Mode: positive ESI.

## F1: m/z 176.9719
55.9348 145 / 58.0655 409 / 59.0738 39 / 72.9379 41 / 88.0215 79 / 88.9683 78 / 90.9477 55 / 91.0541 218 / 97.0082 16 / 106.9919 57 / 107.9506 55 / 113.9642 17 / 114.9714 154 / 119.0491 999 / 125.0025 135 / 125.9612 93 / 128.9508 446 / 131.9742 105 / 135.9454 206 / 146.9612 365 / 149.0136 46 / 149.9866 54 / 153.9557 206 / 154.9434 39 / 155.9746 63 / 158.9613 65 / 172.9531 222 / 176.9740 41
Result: Likely inorganic or metal-containing ion. Estimated probability 0.80. RT = 8.8 min

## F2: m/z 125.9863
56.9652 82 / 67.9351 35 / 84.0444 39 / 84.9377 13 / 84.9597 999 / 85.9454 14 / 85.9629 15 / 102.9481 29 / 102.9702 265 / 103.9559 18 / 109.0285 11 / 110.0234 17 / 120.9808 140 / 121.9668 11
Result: Likely calcium adduct ion: CaC3H4NO2+. Estimated probability 0.65. RT = 8.9 min

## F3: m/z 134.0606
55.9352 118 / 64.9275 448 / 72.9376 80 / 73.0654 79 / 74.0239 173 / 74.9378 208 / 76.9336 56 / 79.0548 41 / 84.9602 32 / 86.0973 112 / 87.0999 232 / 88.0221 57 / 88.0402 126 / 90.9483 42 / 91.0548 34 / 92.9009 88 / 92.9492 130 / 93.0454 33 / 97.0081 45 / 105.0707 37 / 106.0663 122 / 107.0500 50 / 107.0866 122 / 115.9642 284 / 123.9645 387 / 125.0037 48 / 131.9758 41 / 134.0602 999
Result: Best ion formula, uncertain: C8H8NO+. A better scan would help confirm this. Some main peaks are unassigned, so the spectrum may be mixed. RT = 8.9 min

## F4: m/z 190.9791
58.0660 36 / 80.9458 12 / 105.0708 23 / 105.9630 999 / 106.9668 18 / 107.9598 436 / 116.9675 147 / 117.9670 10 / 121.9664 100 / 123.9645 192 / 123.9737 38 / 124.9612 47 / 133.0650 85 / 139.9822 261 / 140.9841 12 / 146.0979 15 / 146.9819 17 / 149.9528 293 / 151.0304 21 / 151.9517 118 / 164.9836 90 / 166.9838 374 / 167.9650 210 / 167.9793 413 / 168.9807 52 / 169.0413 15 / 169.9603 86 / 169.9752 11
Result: Likely inorganic or metal-containing ion. Estimated probability 0.80. RT = 8.9 min

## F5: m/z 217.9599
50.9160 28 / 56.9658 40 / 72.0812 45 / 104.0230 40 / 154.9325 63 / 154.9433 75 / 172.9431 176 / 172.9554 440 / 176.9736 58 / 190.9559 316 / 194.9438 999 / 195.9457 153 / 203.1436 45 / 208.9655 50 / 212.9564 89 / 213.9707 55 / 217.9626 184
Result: Likely inorganic or metal-containing ion. Estimated probability 0.80. RT = 8.9 min

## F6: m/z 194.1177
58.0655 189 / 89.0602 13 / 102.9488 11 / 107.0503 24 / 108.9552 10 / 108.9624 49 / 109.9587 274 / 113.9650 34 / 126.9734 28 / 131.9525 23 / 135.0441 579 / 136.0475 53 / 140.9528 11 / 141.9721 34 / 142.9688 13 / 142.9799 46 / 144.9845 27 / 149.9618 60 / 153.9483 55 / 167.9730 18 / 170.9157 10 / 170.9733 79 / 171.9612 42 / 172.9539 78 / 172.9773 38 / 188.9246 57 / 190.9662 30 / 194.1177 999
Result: Best ion formula, uncertain: C11H16NO2+. Estimated probability 0.88. RT = 8.9 min.
Chance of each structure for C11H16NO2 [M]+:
- 26% (4-carboxyphenyl)methyl-trimethylazanium, C[N+](C)(C)Cc1ccc(C(=O)O)cc1
- 3% (3-carboxyphenyl)methyl-trimethylazanium, C[N+](C)(C)Cc1cccc(C(=O)O)c1
- 71% not listed
Peak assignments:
- 58.0655 = C3H8N+
- 107.0503 = C7H7O+ (loss of C4H9NO)
- 135.0441 = C8H7O2+ (loss of C3H9N)
- 194.1177 = precursor

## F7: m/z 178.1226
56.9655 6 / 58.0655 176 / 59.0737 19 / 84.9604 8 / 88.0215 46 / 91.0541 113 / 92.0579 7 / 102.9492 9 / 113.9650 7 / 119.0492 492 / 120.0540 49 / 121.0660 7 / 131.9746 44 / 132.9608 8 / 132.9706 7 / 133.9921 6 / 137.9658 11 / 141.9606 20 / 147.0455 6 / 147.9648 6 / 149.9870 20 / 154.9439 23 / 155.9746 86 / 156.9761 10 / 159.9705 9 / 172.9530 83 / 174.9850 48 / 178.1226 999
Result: The ion is C11H16NO+. A better scan would help confirm this. Estimated probability 0.97. RT = 8.9 min.
Chance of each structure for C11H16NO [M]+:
- 25% (2-formylphenyl)methyl-trimethylazanium, C[N+](C)(C)Cc1ccccc1C=O
- 20% (3-formylphenyl)methyl-trimethylazanium, C[N+](C)(C)Cc1cccc(C=O)c1
- 9% trimethyl(phenacyl)azanium, C[N+](C)(C)CC(=O)c1ccccc1
- 46% not listed
Peak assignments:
- 58.0655 = C3H8N+
- 91.0541 = C7H7+ (loss of C4H9NO)
- 119.0492 = C8H7O+ (loss of C3H9N)
- 178.1226 = precursor

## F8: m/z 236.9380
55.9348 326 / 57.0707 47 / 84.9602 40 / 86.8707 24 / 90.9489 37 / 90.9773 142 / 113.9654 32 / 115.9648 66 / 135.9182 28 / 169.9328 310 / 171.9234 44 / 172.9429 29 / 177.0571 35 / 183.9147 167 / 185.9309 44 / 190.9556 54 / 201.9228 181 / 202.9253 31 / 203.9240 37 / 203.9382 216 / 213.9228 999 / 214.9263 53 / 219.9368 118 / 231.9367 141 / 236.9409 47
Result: Likely inorganic or metal-containing ion. Estimated probability 0.80. RT = 8.9 min

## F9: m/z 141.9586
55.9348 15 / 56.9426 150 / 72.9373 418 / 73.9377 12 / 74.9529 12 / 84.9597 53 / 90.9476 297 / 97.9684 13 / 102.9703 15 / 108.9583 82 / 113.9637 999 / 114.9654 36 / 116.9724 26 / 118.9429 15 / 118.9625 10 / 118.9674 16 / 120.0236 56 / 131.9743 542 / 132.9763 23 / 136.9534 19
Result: Likely inorganic or metal-containing ion. Estimated probability 0.80. RT = 8.9 min

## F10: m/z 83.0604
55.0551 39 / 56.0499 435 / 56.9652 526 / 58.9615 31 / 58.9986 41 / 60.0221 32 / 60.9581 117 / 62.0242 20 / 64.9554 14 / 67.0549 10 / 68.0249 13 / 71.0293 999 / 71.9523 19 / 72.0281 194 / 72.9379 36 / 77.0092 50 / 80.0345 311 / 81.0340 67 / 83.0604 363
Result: Best ion formula, uncertain: C4H7N2+. Another ion of the same compound would help confirm this. Some main peaks are unassigned, so the spectrum may be mixed. RT = 8.9 min

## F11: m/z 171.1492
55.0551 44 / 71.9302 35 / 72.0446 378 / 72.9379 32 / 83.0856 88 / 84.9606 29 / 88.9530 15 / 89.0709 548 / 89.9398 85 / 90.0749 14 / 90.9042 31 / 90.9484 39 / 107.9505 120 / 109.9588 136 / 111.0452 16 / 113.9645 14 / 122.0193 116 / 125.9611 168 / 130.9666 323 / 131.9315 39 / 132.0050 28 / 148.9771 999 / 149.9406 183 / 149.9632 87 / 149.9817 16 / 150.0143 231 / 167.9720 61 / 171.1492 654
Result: Best ion formula, uncertain: C9H19N2O+. Some main peaks are unassigned, so the spectrum may be mixed. RT = 9.0 min

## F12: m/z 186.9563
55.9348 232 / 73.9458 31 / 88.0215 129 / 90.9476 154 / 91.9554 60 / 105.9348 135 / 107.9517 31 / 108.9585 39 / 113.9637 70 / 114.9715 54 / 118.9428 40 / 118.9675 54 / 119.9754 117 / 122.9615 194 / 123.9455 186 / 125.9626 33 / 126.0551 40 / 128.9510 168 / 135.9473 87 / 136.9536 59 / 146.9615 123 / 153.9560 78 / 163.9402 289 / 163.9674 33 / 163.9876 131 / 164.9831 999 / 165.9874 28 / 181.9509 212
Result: Likely inorganic or metal-containing ion. Estimated probability 0.80. RT = 9.0 min

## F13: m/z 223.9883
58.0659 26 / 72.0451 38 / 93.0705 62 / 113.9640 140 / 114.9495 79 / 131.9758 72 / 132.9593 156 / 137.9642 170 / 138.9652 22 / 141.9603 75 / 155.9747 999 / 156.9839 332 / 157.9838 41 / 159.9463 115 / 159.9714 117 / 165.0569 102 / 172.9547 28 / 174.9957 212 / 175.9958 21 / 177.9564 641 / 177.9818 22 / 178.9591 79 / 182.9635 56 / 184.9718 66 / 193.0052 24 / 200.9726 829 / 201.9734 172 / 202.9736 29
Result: Likely inorganic or metal-containing ion. Estimated probability 0.80. RT = 9.0 min

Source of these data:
Source: Mus musculus
Acquired on: Q-Exactive
Preparation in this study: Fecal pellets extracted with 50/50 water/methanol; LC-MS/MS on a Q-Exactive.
Sample metadata: material: feces; dose: 6 weeks; latitude and longitude as deposited: 32.84 N, 117.26 W; time: collection 8; medium: high-fat diet; cage: 7; genotype: LDLR knockout; treatment: room air control; setting: On counter; extract: 50/50 water/methanol
Project: Mouse Fecal Metabolites
Tags: Mouse, Fecal, Feces
